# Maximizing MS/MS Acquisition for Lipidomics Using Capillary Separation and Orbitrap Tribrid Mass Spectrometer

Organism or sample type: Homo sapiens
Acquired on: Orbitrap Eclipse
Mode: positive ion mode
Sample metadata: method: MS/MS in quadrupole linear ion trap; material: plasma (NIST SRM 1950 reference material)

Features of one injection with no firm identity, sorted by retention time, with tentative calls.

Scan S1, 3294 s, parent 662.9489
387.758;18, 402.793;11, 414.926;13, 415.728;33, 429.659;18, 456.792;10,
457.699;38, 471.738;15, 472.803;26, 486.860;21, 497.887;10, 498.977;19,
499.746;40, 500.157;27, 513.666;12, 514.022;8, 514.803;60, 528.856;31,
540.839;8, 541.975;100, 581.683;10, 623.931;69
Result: Likely inorganic or metal-containing ion.

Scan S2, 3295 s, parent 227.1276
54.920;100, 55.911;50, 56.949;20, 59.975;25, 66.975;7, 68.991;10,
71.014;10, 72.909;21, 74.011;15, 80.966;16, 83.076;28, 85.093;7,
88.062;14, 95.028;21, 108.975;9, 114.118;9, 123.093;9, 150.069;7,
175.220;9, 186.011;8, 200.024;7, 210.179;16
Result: The ion is C12H19O4+. This scan alone may not settle the call. Some main peaks are unassigned, so the spectrum may be mixed.

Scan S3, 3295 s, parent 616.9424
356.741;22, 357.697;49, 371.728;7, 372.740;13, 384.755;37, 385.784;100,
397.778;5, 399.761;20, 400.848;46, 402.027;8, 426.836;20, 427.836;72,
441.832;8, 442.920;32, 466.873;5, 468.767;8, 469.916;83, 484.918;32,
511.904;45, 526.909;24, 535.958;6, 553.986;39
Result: Likely inorganic or metal-containing ion.

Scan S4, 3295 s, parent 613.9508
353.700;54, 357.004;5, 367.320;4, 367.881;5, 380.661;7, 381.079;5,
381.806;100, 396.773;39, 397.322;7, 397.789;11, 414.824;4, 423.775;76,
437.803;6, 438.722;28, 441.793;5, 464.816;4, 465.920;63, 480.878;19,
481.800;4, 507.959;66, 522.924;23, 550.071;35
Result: Likely inorganic or metal-containing ion.

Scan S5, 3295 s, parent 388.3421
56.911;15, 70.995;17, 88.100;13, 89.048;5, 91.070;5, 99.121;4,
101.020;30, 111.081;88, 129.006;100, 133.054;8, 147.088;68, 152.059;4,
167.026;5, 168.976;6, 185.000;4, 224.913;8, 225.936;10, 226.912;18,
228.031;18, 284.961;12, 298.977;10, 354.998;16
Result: Best ion formula, uncertain: C22H46NO4+.

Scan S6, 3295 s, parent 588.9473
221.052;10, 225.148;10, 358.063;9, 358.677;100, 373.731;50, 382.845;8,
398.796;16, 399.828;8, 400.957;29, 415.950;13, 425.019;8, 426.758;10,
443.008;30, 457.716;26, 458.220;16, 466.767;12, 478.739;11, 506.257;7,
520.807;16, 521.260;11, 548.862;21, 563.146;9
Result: Likely inorganic or metal-containing ion.

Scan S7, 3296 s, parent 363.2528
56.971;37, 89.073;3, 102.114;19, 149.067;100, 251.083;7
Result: The ion is C22H35O4+. This scan alone may not settle the call. Some main peaks are unassigned, so the spectrum may be mixed.

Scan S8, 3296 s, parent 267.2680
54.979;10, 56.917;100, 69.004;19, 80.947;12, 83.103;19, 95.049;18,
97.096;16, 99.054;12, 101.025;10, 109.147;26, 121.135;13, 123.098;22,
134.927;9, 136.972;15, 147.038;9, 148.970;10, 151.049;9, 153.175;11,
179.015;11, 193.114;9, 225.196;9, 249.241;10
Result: Formula: undetermined. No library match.

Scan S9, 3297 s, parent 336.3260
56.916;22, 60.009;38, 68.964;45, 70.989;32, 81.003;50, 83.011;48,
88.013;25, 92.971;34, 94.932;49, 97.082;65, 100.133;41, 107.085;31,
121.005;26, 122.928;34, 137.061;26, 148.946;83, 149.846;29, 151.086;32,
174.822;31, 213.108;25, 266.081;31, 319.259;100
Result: Formula: undetermined. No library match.

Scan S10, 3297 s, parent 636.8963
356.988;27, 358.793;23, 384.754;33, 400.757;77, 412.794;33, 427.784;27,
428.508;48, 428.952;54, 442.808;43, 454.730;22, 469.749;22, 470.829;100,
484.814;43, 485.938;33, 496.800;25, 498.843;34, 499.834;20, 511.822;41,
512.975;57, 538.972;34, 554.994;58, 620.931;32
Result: Likely inorganic or metal-containing ion.

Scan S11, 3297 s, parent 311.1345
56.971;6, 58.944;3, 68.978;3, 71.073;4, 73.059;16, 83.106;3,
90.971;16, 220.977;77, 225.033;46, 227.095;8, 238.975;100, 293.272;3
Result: Likely siloxane background ion. This scan alone may not settle the call.

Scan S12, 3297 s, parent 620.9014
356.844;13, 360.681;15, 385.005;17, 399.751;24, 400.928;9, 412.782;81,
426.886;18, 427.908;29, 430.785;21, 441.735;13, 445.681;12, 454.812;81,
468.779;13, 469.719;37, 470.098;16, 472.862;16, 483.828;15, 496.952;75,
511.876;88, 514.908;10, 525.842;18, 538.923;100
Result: Likely inorganic or metal-containing ion.

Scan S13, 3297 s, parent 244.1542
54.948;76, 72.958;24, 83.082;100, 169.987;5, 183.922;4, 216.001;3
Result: The ion is C12H22NO4+. This scan alone may not settle the call. Some main peaks are unassigned, so the spectrum may be mixed.

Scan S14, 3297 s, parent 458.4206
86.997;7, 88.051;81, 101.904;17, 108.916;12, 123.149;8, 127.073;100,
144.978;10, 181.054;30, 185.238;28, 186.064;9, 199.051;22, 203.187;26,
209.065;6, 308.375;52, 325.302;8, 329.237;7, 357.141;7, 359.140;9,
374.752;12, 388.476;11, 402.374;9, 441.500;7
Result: Best ion formula, uncertain: C27H56NO4+.

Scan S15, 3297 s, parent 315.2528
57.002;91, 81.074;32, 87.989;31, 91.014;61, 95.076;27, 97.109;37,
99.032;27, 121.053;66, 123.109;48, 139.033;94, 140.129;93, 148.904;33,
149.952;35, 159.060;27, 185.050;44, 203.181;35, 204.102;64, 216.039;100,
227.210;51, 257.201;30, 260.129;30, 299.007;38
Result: Formula: undetermined. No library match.

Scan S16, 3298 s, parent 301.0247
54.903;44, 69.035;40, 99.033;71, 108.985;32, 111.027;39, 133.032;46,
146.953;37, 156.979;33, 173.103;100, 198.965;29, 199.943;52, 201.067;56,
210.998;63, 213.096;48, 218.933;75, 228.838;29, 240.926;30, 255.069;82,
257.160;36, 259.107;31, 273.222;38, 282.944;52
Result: Formula: undetermined. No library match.

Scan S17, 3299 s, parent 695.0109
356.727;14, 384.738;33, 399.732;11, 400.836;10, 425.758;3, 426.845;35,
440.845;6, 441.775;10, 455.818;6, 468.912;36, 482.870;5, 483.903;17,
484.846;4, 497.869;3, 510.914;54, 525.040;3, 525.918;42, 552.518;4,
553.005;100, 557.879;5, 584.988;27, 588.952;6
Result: Likely inorganic or metal-containing ion.

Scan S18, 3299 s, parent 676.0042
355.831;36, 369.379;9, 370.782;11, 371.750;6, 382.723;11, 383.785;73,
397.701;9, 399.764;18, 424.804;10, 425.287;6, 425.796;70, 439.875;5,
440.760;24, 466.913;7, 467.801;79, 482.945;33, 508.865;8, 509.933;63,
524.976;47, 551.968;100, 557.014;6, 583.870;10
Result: Likely inorganic or metal-containing ion.

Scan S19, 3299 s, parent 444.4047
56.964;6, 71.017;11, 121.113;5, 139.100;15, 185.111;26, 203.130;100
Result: Best ion formula, uncertain: C26H54NO4+.

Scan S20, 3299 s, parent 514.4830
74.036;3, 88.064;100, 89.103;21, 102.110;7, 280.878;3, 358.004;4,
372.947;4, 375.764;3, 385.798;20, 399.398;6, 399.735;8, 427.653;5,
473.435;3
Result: Best ion formula, uncertain: C31H64NO4+. This scan alone may not settle the call. Some main peaks are unassigned, so the spectrum may be mixed.

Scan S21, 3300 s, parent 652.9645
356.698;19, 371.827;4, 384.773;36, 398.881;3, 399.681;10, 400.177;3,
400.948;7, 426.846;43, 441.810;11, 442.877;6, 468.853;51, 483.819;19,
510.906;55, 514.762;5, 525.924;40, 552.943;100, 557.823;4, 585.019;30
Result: Likely inorganic or metal-containing ion.

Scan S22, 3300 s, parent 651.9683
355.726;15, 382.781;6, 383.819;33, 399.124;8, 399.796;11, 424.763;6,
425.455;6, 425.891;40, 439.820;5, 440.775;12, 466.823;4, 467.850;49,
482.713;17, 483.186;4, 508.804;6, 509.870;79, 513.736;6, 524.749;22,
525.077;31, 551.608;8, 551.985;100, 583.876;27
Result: Likely inorganic or metal-containing ion.
